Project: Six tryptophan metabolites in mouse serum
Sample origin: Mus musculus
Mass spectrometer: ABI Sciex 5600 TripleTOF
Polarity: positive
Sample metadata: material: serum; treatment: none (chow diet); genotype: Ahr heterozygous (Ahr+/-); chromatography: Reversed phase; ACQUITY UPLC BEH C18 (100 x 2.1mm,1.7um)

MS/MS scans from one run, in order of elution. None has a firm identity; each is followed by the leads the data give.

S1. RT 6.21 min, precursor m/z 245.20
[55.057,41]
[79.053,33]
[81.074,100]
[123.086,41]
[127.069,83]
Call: Likely inorganic or metal-containing ion. A better scan would help confirm this. Estimated probability 0.78.

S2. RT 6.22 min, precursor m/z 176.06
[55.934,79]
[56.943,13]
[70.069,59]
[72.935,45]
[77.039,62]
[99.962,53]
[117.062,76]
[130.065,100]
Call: Likely inorganic or metal-containing ion. A better scan would help confirm this. Estimated probability 0.78.

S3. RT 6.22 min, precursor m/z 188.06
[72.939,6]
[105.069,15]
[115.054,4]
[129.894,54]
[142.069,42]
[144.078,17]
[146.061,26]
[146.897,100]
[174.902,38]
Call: Likely inorganic or metal-containing ion. Estimated probability 0.80.

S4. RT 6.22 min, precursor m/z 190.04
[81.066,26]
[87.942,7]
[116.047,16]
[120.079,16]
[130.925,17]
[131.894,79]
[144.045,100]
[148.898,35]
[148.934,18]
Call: Likely inorganic or metal-containing ion. Estimated probability 0.80.

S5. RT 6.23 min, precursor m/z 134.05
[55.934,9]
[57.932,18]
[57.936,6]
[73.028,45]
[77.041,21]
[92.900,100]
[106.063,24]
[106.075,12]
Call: Likely inorganic or metal-containing ion. A better scan would help confirm this. Estimated probability 0.78.

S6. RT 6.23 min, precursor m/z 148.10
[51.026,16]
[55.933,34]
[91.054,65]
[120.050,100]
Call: Likely inorganic or metal-containing ion. A better scan would help confirm this. Estimated probability 0.76.

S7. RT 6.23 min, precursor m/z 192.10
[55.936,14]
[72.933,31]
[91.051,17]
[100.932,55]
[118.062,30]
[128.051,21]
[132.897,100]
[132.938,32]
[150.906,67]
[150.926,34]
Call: Likely inorganic or metal-containing ion. A better scan would help confirm this. Estimated probability 0.78.

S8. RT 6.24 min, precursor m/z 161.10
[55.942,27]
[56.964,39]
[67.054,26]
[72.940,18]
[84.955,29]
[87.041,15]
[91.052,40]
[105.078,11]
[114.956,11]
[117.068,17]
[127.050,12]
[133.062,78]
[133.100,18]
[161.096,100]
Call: Likely inorganic or metal-containing ion. A better scan would help confirm this. Estimated probability 0.78.

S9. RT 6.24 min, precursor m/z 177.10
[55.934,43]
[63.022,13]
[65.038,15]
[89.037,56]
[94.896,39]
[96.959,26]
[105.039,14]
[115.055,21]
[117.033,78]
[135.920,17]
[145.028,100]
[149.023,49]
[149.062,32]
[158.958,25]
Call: Likely inorganic or metal-containing ion. A better scan would help confirm this. Estimated probability 0.78.

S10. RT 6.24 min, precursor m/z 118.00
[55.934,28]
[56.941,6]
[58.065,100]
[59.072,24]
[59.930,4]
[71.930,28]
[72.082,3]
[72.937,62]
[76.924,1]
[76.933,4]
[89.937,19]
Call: Likely inorganic or metal-containing ion. Estimated probability 0.80.

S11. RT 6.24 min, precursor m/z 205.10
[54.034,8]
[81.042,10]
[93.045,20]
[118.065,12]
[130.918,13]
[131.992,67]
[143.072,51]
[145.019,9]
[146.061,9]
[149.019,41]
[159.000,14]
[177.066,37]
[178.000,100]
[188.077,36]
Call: Low-mass fragments fit 54.034 C3H4N+.

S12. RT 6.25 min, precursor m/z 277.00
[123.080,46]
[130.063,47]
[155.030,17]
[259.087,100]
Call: Likely inorganic or metal-containing ion. A better scan would help confirm this. Estimated probability 0.78.

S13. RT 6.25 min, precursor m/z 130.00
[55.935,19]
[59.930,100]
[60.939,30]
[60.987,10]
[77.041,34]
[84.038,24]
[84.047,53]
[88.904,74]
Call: Likely inorganic or metal-containing ion. Estimated probability 0.80.

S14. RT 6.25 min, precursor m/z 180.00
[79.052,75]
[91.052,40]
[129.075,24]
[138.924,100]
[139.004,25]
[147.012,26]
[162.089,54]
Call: Likely inorganic or metal-containing ion. A better scan would help confirm this. Estimated probability 0.78.

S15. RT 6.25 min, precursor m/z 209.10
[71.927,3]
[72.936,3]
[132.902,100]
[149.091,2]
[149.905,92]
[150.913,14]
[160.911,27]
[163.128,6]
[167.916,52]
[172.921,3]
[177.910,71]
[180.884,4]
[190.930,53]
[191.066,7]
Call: Likely inorganic or metal-containing ion. Estimated probability 0.80.
